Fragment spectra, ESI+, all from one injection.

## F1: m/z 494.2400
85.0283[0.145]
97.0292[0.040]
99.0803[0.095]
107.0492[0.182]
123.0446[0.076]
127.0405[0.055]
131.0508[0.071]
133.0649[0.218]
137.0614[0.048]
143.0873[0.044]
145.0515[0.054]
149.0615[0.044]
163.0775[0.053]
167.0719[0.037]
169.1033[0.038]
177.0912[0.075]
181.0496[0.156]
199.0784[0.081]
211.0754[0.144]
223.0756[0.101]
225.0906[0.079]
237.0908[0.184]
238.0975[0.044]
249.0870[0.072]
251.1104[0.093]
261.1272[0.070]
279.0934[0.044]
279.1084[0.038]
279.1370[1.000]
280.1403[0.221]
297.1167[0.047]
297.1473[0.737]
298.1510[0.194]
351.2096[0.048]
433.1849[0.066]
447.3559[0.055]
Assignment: C25H36NO9+; most likely C25H32O9 as [M+NH4]+. No structure assigned. Confidence 0.98. Elutes at 2.5 min.
Peaks: 85.0283 C4H5O2+; 99.0803 C6H11O+; 107.0492 C7H7O+; 123.0446 C7H7O2+; 133.0649 C9H9O+; 177.0912 C11H13O2+; 181.0496 C9H9O4+; 211.0754 C14H11O2+; 223.0756 C15H11O2+; 225.0906 C15H13O2+; 237.0908 C16H13O2+; 261.1272 C19H17O+; 297.1167 C11H21O9+; 297.1473 C19H21O3+; 433.1849 C23H29O8+ loss of C2H7NO

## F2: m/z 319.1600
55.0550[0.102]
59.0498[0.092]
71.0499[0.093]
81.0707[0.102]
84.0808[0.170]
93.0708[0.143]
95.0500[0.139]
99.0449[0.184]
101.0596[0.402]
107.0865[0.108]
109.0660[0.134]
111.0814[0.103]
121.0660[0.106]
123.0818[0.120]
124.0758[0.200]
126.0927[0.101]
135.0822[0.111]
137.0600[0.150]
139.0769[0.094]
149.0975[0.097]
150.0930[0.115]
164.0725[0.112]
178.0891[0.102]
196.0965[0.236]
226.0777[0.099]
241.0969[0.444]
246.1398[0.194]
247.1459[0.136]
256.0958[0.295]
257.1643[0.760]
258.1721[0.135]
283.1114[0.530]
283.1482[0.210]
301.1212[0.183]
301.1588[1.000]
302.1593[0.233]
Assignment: By mass alone: 111.0814 C7H11O+, 99.0449 C5H7O2+, 95.0500 C6H7O+, 93.0708 C7H9+, 84.0808 C5H10N+, 81.0707 C6H9+, 71.0499 C4H7O+, 59.0498 C3H7O+, 55.0550 C4H7+. Commonly read as 84.0808 (lysine or pipecolate immonium), though other structures fit. Elutes at 2.5 min.

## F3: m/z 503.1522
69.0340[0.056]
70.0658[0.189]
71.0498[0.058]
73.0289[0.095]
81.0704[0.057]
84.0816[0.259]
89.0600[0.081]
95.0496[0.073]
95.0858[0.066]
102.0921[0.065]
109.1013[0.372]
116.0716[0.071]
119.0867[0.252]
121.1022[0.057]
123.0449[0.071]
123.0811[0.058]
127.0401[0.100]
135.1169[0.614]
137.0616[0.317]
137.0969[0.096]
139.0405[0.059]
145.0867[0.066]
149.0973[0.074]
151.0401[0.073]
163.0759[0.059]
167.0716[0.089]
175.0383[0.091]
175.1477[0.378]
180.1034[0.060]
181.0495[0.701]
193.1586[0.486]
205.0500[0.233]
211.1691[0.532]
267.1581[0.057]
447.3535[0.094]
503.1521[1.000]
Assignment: By mass alone: 145.0867 C7H13O3+, 137.0969 C9H13O+, 135.1169 C10H15+, 123.0811 C8H11O+, 123.0449 C7H7O2+, 116.0716 C5H10NO2+, 109.1013 C8H13+, 102.0921 C5H12NO+, 95.0858 C7H11+, 95.0496 C6H7O+, 89.0600 C4H9O2+, 84.0816 C5H10N+, 81.0704 C6H9+, 73.0289 C3H5O2+, 71.0498 C4H7O+, 70.0658 C4H8N+, 69.0340 C4H5O+. Commonly read as 84.0816 (lysine or pipecolate immonium), 70.0658 (proline immonium), though other structures fit. Elutes at 2.5 min.

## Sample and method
Organism or sample type: Homo sapiens
Mass spectrometer: Q Exactive
Preparation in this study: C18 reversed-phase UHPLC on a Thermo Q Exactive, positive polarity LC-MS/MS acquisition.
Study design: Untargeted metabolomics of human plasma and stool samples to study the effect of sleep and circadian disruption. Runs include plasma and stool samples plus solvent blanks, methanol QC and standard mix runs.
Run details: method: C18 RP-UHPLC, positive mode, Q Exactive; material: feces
Study: ONR HumanStudy
MassIVE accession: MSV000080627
